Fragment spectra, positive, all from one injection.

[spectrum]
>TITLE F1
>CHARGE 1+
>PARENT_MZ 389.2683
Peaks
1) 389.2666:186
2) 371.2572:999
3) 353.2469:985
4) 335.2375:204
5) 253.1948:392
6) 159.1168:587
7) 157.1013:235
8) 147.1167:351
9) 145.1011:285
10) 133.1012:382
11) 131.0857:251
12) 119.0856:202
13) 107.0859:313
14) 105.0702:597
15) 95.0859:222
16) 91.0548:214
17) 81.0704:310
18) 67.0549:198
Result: Composition C24H37O4+; not identified further. Class: Steroids and steroid derivatives. Retention 626 s.
Peak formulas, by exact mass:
  389.2666: precursor
  353.2469: C24H33O2+ (2 H2O lost)
  335.2375: C24H31O+ (3 H2O lost)
  253.1948: C19H25+
  159.1168: C12H15+
  157.1013: C12H13+
  147.1167: C11H15+
  145.1011: C11H13+
  133.1012: C10H13+
  131.0857: C10H11+
  119.0856: C9H11+
  107.0859: C8H11+
  105.0702: C8H9+
  95.0859: C7H11+
  91.0548: C7H7+
  81.0704: C6H9+
  67.0549: C5H7+

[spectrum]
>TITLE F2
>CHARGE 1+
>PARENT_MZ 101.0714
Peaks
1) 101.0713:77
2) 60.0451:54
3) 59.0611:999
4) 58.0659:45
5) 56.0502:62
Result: C4H9N2O+; most likely C4H8N2O as [M+H]+. No structure assigned. Retention 625 s.
Peak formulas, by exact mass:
  101.0713: precursor
  60.0451: C2H6NO+ (C2H3N lost)
  59.0611: C2H7N2+ (C2H2O lost)
  58.0659: C3H8N+ (HNCO lost)
  56.0502: C3H6N+ (CH3NO lost)

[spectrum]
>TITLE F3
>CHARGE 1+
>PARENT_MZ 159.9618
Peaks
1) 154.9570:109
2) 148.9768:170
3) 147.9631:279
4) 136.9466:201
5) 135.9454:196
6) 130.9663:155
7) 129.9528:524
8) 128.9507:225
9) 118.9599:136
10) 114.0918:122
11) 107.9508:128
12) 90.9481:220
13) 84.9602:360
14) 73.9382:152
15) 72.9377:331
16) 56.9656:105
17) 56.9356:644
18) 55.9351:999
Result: Reads as inorganic or metal-containing ion. Retention 736 s.

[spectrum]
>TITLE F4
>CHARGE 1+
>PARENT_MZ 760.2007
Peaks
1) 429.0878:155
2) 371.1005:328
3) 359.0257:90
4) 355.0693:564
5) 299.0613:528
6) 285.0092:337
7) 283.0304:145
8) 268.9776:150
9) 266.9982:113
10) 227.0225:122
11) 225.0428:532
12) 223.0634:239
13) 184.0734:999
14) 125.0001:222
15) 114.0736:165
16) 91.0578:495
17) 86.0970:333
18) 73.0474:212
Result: Reads as siloxane background ion. Retention 652 s.

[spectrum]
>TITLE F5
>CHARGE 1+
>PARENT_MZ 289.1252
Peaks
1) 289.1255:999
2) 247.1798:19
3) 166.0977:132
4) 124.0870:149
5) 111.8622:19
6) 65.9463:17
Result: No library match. No formula scored well. Retention 586 s.

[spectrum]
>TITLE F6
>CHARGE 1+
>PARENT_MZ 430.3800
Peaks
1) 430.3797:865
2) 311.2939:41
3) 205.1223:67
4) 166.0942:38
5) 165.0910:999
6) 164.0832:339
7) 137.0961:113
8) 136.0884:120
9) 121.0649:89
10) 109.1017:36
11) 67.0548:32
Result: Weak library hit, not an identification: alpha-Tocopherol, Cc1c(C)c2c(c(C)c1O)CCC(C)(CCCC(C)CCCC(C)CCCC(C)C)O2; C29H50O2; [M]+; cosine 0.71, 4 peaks. No formula scored well. By mass alone: 121.0649 C8H9O+. Retention 630 s.

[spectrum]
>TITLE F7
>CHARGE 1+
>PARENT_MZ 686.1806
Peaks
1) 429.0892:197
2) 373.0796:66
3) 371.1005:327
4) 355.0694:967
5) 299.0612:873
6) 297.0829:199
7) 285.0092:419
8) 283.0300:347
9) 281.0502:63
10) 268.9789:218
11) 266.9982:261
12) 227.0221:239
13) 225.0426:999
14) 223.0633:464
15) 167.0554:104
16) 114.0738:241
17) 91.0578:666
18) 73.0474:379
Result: Reads as siloxane background ion. Retention 618 s.

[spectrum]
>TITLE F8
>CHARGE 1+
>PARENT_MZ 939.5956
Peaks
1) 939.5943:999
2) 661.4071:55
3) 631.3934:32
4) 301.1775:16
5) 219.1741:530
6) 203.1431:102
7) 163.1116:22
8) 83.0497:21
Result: [M+Na]+ of C56H84O10; best candidate, uncertain: CC(C)(C)c1cc(CCC(=O)OCC(CO)(COC(=O)CCc2cc(C(C)(C)C)c(O)c(C(C)(C)C)c2)COC(=O)CCc2cc(C(C)(C)C)c(O)c(C(C)(C)C)c2)cc(C(C)(C)C)c1O. Retention 580 s.
Ranked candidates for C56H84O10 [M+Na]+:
  68% CC(C)(C)c1cc(CCC(=O)OCC(CO)(COC(=O)CCc2cc(C(C)(C)C)c(O)c(C(C)(C)C)c2)COC(=O)CCc2cc(C(C)(C)C)c(O)c(C(C)(C)C)c2)cc(C(C)(C)C)c1O
  32% none of these
Peak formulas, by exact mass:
  939.5943: precursor
  661.4071: C39H58NaO7+
  219.1741: C15H23O+
  203.1431: C14H19O+
  163.1116: C11H15O+
  83.0497: C5H7O+

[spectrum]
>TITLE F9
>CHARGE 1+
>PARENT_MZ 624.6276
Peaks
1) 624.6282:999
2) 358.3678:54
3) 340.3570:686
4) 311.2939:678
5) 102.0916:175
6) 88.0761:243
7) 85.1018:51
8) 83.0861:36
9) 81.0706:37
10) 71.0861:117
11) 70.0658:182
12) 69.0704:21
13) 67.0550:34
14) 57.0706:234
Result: C40H82NO3+; most likely C40H81NO3 as [M+H]+. No structure assigned. Class: Fatty Acyls. Retention 604 s.
Ranked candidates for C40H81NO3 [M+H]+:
  48% 2-[2-hydroxyethyl(octadecyl)amino]ethyl octadecanoate, CCCCCCCCCCCCCCCCCCN(CCO)CCOC(=O)CCCCCCCCCCCCCCCCC
  52% none of these
Peak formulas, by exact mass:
  624.6282: precursor
  358.3678: C22H48NO2+
  340.3570: C22H46NO+
  311.2939: C20H39O2+
  102.0916: C5H12NO+
  88.0761: C4H10NO+
  85.1018: C6H13+
  83.0861: C6H11+
  81.0706: C6H9+
  71.0861: C5H11+
  70.0658: C4H8N+
  67.0550: C5H7+
  57.0706: C4H9+

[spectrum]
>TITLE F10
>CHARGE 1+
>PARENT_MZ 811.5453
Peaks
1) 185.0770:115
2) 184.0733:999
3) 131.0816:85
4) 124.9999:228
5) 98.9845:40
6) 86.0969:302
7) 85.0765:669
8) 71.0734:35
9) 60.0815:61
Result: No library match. No formula scored well. By mass alone: 131.0816 C5H11N2O2+, 86.0969 C5H12N+, 85.0765 C4H9N2+, 60.0815 C3H10N+. Retention 611 s.

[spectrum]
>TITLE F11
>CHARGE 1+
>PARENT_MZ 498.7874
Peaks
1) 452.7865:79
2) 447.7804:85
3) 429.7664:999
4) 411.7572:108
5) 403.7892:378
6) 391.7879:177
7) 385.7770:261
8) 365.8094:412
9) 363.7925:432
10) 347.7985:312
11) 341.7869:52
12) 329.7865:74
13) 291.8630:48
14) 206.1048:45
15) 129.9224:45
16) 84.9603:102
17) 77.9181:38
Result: Reads as inorganic or metal-containing ion. Retention 748 s.

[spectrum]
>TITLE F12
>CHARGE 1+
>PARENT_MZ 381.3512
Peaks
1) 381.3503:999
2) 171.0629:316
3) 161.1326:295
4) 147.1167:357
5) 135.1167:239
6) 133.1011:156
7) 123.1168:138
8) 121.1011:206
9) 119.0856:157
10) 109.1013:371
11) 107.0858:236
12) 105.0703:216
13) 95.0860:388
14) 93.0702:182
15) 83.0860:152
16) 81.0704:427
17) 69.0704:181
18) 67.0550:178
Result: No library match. Ranked ion formulas (unconfirmed): C28H45+, score 0.85. Under C28H45+: assigned ions: 161.1326 C12H17+, 147.1167 C11H15+, 135.1167 C10H15+, 133.1011 C10H13+, 123.1168 C9H15+, 121.1011 C9H13+, 119.0856 C9H11+, 109.1013 C8H13+, 107.0858 C8H11+, 105.0703 C8H9+, 95.0860 C7H11+, 93.0702 C7H9+, 83.0860 C6H11+, 81.0704 C6H9+, 69.0704 C5H9+, 67.0550 C5H7+. Retention 611 s.

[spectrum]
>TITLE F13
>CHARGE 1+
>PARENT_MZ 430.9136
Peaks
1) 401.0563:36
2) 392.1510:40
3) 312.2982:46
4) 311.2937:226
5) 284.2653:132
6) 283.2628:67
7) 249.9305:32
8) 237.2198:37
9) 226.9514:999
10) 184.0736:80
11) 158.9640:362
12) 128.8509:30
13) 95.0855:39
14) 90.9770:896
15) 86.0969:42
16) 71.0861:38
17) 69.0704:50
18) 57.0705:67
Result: Reads as inorganic or metal-containing ion. Retention 727 s.

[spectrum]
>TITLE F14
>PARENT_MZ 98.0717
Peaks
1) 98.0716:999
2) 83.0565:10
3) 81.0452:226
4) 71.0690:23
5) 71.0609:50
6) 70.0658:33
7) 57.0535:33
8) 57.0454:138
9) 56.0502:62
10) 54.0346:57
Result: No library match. Ranked ion formulas (unconfirmed): C4H8N3+, score 0.89. If right, neutral C4H7N3, [M+H]+. Under C4H8N3+: peaks explained: 81.0452 C4H5N2+, 71.0609 C3H7N2+, 57.0454 C2H5N2+, 56.0502 C3H6N+, 54.0346 C3H4N+. Mass differences fit NH3 to 81.0452, HCN to 71.0609. Retention 693 s.

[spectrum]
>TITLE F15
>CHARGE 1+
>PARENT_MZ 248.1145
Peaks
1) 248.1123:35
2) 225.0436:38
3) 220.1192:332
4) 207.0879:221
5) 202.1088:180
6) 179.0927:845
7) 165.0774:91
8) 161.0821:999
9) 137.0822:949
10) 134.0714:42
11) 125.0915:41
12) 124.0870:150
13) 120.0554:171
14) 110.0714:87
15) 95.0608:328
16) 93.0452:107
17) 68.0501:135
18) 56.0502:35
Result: Tentative composition C11H14N5O2+. Retention 690 s.
Peak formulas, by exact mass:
  248.1123: precursor
  220.1192: C10H14N5O+ (CO lost)
  207.0879: C9H11N4O2+ (C2H3N lost)
  202.1088: C10H12N5+ (CH2O2 lost)
  179.0927: C8H11N4O+ (C3H3NO lost)
  165.0774: C7H9N4O+ (C4H5NO lost)
  161.0821: C8H9N4+ (C3H5NO2 lost)
  137.0822: C6H9N4+
  134.0714: C7H8N3+
  124.0870: C6H10N3+
  120.0554: C6H6N3+
  110.0714: C5H8N3+
  95.0608: C5H7N2+
  93.0452: C5H5N2+
  68.0501: C4H6N+

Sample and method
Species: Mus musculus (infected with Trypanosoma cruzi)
Mass spectrometer: Q Exactive
Study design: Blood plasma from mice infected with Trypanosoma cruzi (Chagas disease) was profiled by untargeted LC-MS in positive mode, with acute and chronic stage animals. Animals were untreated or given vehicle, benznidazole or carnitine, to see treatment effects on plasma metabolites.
Health: acute Chagas disease
Latitude and longitude as deposited: 35.19 N, 97.44 W
Extract: methanol (100%)
Treatment: carnitine
Material: blood plasma
Method: polar C18, positive mode, Q Exactive
Data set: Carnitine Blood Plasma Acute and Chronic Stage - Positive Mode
